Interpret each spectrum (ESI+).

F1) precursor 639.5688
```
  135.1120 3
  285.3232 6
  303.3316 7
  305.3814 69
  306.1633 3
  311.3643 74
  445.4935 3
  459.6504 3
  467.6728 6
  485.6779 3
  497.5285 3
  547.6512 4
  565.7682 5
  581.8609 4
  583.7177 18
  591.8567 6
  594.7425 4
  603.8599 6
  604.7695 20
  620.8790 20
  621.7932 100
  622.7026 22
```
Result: Reads as inorganic or metal-containing ion. Estimated probability 0.65. Retention 60.5 min.

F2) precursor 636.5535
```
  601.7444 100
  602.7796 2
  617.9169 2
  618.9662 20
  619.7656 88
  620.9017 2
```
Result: Composition C39H74NO5+; not identified further. This scan alone may not settle the call. Much of the strong signal is not assigned to this ion. Retention 60.5 min.

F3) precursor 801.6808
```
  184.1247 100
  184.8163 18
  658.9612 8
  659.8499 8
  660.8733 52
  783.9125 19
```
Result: C46H94N2O6P+; most likely C46H94N2O6P as [M]+. No structure assigned. Estimated probability 0.74. Retention 61.1 min.

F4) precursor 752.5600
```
  93.0696 5 C7H9+
  95.0853 10 C7H11+
  107.0851 4 C8H11+
  109.1004 3
  120.9653 2
  121.1006 5 C9H13+
  129.0536 3
  135.1167 4 C10H15+
  238.2507 2
  250.2520 17 C17H32N+
  252.2676 13 C17H34N+
  264.2678 100 C18H34N+
  278.2853 3
  282.2784 11 C18H36NO+
  292.2993 4 C20H38N+
  294.3163 2
  361.2716 6 C23H37O3+
  363.2880 20 C23H39O3+
  389.3051 3
  390.2751 5 C20H41NO4P+
  392.2929 3
  574.5925 4
```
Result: Best ion formula, uncertain: C43H79NO7P+. Estimated probability 0.51. Retention 60.8 min.

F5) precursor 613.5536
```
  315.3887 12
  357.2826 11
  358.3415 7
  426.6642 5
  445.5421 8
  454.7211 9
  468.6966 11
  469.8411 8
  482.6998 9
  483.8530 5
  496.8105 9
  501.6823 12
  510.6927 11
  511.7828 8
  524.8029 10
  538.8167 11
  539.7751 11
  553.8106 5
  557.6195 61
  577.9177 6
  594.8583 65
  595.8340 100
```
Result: Reads as inorganic or metal-containing ion. Estimated probability 0.65. Retention 60.3 min.

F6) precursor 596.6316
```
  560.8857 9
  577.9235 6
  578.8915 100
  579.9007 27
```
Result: Best ion formula, uncertain: C39H82NO2+. Retention 60.6 min.

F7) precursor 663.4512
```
  439.2024 13 C26H32O4P+
  495.2643 100 C30H40O4P+
  551.3272 73 C34H48O4P+
  607.3893 20 C38H56O4P+ loss of C4H8
```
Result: Likely Tris(2,4-di-tert-butylphenyl)phosphate, CC(C)(C)c1ccc(OP(=O)(Oc2ccc(C(C)(C)C)cc2C(C)(C)C)Oc2ccc(C(C)(C)C)cc2C(C)(C)C)c(C(C)(C)C)c1 (C42H63O4P, [M+H]+). Likely class: Organic phosphoric acids and derivatives. Estimated probability 0.80. Retention 60.4 min.
Structure candidates for C42H63O4P [M+H]+, most likely first: 80% Tris(2,4-di-tert-butylphenyl)phosphate, CC(C)(C)c1ccc(OP(=O)(Oc2ccc(C(C)(C)C)cc2C(C)(C)C)Oc2ccc(C(C)(C)C)cc2C(C)(C)C)c(C(C)(C)C)c1; 4% tris(3,5-ditert-butylphenyl) phosphate, CC(C)(C)c1cc(OP(=O)(Oc2cc(C(C)(C)C)cc(C(C)(C)C)c2)Oc2cc(C(C)(C)C)cc(C(C)(C)C)c2)cc(C(C)(C)C)c1; 16% none of these

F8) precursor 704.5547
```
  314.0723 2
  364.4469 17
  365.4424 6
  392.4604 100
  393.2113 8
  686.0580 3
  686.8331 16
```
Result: Best ion formula, uncertain: C39H79NO7P+. This scan alone may not settle the call. Retention 60.9 min.

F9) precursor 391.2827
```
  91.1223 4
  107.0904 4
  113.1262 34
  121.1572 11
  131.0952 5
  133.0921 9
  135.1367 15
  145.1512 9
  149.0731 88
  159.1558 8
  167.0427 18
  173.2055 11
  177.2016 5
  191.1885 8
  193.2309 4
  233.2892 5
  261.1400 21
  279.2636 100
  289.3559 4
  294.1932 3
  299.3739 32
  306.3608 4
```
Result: Best ion formula, uncertain: C24H39O4+. This scan alone may not settle the call. Retention 60.7 min.

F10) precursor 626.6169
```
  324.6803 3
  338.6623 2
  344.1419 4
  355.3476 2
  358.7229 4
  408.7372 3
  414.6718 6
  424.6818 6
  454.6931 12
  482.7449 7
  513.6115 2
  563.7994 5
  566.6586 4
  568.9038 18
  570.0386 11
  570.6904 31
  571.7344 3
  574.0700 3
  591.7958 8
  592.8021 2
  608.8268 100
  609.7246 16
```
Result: Reads as inorganic or metal-containing ion. Estimated probability 0.65. Retention 60.5 min.

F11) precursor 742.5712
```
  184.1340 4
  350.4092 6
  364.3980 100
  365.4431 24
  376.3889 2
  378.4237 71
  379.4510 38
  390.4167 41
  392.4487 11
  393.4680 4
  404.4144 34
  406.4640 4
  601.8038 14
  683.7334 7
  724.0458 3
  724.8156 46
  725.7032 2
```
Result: Best ion formula, uncertain: C42H81NO7P+. Much of the strong signal is not assigned to this ion. Retention 60.5 min.

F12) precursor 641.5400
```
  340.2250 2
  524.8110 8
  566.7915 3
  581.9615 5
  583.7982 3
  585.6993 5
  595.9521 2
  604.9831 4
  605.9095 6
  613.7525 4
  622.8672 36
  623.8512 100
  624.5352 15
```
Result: Reads as inorganic or metal-containing ion. Estimated probability 0.80. Retention 60.6 min.

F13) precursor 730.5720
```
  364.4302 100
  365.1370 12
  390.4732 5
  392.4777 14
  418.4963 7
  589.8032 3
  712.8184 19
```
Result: Best ion formula, uncertain: C41H81NO7P+. This scan alone may not settle the call. Much of the strong signal is not assigned to this ion. Retention 60.9 min.

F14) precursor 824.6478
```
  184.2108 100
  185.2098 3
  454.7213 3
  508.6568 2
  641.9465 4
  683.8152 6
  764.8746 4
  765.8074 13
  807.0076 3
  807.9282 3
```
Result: Best ion formula, uncertain: C48H91NO7P+. This scan alone may not settle the call. Much of the strong signal is not assigned to this ion. Retention 60.4 min.

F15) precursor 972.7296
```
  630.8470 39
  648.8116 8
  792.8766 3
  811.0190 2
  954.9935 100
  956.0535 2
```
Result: Best ion formula, uncertain: C54H102NO13+. This scan alone may not settle the call. Much of the strong signal is not assigned to this ion. Retention 60.7 min.

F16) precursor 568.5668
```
  95.0854 10 C7H11+
  97.1010 5 C7H13+
  109.1010 7 C8H13+
  111.1166 2
  123.1166 3
  254.2836 5 C17H36N+
  266.2838 39 C18H36N+
  284.2942 100 C18H38NO+
  296.3304 7 C20H42N+
  300.3253 7 C19H42NO+
  302.3048 3
  312.3255 6 C20H42NO+
  532.5425 8 C36H70NO+ loss of 2 H2O
  550.5527 42 C36H72NO2+ loss of H2O
```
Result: Best ion formula, uncertain: C36H74NO3+. The call may need more than this one scan. Estimated probability 0.64. Retention 60.5 min.

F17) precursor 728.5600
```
  164.0078 2
  292.2993 3
  337.2728 11 C21H37O3+
  339.2885 100 C21H39O3+
  364.2606 4 C18H39NO4P+
  365.3038 22 C23H41O3+
  390.2755 17 C20H41NO4P+
  684.4998 3
```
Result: Best ion formula, uncertain: C41H79NO7P+. Likely class: Glycerophospholipids. Estimated probability 0.64. Retention 61.0 min.

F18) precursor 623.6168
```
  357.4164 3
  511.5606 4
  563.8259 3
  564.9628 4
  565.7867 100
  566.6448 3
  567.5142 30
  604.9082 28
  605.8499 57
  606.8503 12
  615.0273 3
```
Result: Reads as inorganic or metal-containing ion. Estimated probability 0.65. Retention 61.0 min.

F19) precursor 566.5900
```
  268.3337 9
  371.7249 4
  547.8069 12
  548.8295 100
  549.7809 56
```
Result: Reads as inorganic or metal-containing ion. This scan alone may not settle the call. Estimated probability 0.77. Retention 60.6 min.

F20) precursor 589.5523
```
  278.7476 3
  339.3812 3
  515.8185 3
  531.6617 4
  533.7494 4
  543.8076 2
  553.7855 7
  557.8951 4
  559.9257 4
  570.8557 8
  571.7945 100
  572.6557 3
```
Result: Reads as inorganic or metal-containing ion. Estimated probability 0.65. Retention 61.1 min.

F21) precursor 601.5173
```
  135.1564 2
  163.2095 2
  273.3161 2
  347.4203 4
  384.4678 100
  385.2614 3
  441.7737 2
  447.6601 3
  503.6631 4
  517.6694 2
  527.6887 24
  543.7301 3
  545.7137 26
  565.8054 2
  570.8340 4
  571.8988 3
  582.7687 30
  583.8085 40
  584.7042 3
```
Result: Reads as inorganic or metal-containing ion. Estimated probability 0.65. Retention 60.5 min.

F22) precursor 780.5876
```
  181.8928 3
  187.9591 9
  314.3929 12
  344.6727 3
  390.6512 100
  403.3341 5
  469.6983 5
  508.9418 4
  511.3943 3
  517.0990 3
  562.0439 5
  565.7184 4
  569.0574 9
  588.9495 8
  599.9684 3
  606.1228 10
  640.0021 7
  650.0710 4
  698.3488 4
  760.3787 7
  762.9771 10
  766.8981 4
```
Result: Best ion formula, uncertain: C45H83NO7P+. Much of the strong signal is not assigned to this ion. Retention 60.7 min.

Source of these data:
Source: Homo sapiens
Acquired on: LTQ Orbitrap Velos
Preparation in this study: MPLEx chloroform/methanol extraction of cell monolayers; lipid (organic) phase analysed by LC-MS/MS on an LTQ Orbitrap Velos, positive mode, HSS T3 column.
Sample metadata: method: lipidomics LC-MS/MS positive mode, HSS T3 column, LTQ Orbitrap Velos; treatment: icMERS-CoV infection; time: 36 h; material: primary human airway epithelial cells
Data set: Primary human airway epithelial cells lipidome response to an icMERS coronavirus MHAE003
